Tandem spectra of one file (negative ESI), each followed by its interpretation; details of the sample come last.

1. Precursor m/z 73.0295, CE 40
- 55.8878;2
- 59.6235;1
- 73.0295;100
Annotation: The ion is C3H5O2-. Possibly formed in the source. Retention time: 3.5 min.

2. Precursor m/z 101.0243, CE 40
- 57.0343;100 C3H5O- loss of CO2
- 77.9136;28
- 101.0251;27 C4H5O3- (precursor)
Annotation: The ion is C4H5O3-. A better scan would help confirm this. The spectrum may be mixed. Retention time: 3.5 min.

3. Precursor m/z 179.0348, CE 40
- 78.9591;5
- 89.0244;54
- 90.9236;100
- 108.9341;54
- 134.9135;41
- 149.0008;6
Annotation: The ion is C9H7O4-. Much of the strong signal is not assigned to this ion. The spectrum may be mixed. Retention time: 3.5 min.

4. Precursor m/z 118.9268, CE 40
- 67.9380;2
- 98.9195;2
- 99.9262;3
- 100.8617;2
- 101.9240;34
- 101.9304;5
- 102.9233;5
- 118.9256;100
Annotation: Likely inorganic or metal-containing ion. Retention time: 3.5 min.

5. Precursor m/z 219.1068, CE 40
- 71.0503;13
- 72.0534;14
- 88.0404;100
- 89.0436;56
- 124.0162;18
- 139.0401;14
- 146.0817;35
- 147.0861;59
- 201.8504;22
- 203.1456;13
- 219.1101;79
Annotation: Likely pantothenic acid, CC(C)(CO)C(O)C(=O)NCCC(=O)O (C9H17NO5, [M-H]-). What was isolated is the M+1 isotope of that ion. The spectrum may be mixed. Retention time: 3.5 min.

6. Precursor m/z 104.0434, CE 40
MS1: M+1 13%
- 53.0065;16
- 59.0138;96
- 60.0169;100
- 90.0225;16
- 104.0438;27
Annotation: The ion is C4H7O3-. What was isolated is the M+1 isotope of that ion. Retention time: 3.5 min.

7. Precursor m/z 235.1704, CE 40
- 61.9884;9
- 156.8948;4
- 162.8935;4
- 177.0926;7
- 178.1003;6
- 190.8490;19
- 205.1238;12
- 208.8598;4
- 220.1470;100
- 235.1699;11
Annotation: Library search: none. Ranked ion formulas (unconfirmed): C15H23O2- (49% of fragment height). Top candidate: [M-H]- of C15H24O2. Assuming C15H23O2-: main product ions: 205.1238 C13H17O2-, 177.0926 C11H13O2-. Retention time: 3.5 min.

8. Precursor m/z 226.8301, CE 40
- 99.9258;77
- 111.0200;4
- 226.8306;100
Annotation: Likely inorganic or metal-containing ion. The spectrum may be mixed. Retention time: 3.5 min.

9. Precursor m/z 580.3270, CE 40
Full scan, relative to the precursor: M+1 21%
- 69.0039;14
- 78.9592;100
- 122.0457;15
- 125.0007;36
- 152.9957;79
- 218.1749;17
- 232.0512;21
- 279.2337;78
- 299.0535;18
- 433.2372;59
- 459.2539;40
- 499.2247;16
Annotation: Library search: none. Ranked ion formulas (unconfirmed): C27H51NO10P- (84% of fragment height). Retention time: 3.6 min.

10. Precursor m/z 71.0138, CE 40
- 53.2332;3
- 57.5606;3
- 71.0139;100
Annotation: The ion is C3H3O2-. Possibly formed in the source. Retention time: 3.6 min.

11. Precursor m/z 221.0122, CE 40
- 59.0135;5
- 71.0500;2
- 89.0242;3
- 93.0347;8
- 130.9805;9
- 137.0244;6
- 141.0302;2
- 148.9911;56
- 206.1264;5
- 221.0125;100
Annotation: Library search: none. Ranked ion formulas (unconfirmed): C7H9O6S- (82% of fragment height); C10H6ClN2O2- (46% of fragment height). Top candidate: [M-H]- of C7H10O6S. Assuming C7H9O6S-: fragment formulas: 148.9911 C4H5O4S-, 137.0244 C7H5O3-, 130.9805 C4H3O3S-, 93.0347 C6H5O-, 89.0242 C3H5O3-, 59.0135 C2H3O2-. Retention time: 3.7 min.

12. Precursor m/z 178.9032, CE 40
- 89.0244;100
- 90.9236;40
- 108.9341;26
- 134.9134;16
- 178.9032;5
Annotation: Likely inorganic or metal-containing ion. A better scan would help confirm this. The spectrum may be mixed. Retention time: 3.7 min.

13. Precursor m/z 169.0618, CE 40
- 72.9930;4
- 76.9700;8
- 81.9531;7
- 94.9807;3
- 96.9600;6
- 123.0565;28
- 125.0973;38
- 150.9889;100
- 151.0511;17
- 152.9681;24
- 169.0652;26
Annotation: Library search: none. No confident formula. Precursor loses H2O to 151.0511, CH2O2 to 123.0565. Retention time: 3.7 min.

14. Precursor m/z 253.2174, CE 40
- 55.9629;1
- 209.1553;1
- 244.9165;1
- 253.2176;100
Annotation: Ion C16H29O2-, likely [M-H]- of C16H30O2; structure open. Retention time: 3.8 min.

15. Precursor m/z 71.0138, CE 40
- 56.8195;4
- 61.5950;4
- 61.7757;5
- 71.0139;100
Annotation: The ion is C3H3O2-. Possibly formed in the source. Retention time: 3.8 min.

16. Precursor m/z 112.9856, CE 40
- 68.9958;100 CF3- loss of CO2
- 112.9859;4 C2F3O2- (precursor)
Annotation: Likely Trifluoroacetic acid, O=C(O)C(F)(F)F (C2HF3O2, [M-H]-). Class: Carboxylic acids and derivatives. Retention time: 3.8 min.
Ranked candidates for C2HF3O2 [M-H]-: Trifluoroacetic acid, O=C(O)C(F)(F)F 0.76; other 0.24

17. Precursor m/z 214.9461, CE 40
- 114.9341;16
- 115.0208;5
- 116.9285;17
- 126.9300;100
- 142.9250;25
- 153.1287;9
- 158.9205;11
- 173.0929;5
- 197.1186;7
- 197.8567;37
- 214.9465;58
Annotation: Likely inorganic or metal-containing ion. Retention time: 3.8 min.

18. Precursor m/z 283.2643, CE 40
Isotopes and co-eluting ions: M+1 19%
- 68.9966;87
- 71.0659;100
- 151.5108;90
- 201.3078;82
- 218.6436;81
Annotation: Tentative composition C18H35O2-. A better scan would help confirm this. Much of the strong signal is not assigned to this ion. Retention time: 3.8 min.

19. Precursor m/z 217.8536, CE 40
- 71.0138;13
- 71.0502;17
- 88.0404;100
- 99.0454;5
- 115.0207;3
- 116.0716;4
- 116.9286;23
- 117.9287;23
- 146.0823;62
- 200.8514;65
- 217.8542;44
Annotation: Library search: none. No confident formula. The spectrum may be mixed. Retention time: 3.8 min.

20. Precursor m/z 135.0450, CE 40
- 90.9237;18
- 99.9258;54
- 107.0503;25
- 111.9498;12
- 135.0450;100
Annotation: The ion is C8H7O2-. The spectrum may be mixed. Retention time: 3.8 min.

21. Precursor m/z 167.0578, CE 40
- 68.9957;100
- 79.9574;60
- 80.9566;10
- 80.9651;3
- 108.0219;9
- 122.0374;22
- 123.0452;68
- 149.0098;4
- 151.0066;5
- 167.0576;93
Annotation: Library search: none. No confident formula. The spectrum may be mixed. Retention time: 3.9 min.

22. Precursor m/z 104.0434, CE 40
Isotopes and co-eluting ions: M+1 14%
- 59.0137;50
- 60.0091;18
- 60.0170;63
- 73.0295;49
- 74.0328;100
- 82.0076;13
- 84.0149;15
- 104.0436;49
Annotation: The ion is C4H7O3-. What was isolated is the M+1 isotope of that ion. Retention time: 3.9 min.

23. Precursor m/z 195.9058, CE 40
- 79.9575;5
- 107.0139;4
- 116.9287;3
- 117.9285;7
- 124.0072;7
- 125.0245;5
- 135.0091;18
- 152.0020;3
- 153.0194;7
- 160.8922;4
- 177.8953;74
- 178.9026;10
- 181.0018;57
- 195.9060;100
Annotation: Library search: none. No confident formula. Precursor loses H2O to 177.8953. The spectrum may be mixed. Retention time: 3.9 min.

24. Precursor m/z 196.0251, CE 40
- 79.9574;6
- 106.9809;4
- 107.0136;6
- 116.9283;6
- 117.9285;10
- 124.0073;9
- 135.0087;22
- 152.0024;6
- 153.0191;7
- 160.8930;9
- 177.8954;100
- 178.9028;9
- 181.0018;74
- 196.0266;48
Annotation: Ion C8H6NO5-, likely [M-H]- of C8H7NO5; structure open. The spectrum may be mixed. Retention time: 3.9 min.

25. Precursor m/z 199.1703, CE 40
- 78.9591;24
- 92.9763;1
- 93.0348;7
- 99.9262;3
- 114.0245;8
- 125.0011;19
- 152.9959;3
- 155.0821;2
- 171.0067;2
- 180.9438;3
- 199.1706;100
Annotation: Tentative composition C12H23O2-. Retention time: 3.9 min.

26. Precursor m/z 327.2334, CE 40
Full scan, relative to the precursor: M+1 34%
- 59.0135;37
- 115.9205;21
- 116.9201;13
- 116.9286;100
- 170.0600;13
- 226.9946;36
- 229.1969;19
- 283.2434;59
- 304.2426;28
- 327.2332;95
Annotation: The ion is C22H31O2-. Retention time: 3.9 min.

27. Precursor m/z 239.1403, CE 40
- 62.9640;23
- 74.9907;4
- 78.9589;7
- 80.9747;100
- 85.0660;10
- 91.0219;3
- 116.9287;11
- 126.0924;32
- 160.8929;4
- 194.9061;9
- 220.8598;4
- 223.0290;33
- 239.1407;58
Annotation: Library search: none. No confident formula. Retention time: 3.9 min.

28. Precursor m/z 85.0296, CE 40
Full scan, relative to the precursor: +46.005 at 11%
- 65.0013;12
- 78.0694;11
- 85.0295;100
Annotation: The ion is C4H5O2-. Possibly formed in the source. Retention time: 3.9 min.

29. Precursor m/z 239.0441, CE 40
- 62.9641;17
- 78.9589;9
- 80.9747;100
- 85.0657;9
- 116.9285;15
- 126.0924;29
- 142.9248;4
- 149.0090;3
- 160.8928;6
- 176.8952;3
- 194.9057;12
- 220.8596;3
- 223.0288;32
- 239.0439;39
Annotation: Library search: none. No confident formula. The spectrum may be mixed. Retention time: 3.9 min.

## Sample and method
Mass spectrometer: Thermo Q Exactive HF-X Orbitrap
Preparation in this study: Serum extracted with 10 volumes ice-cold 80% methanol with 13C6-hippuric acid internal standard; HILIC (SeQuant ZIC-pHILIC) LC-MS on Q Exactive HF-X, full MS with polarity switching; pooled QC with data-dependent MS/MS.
Method: negative ion data-dependent MS/MS
Run type: pooled QC
Sample: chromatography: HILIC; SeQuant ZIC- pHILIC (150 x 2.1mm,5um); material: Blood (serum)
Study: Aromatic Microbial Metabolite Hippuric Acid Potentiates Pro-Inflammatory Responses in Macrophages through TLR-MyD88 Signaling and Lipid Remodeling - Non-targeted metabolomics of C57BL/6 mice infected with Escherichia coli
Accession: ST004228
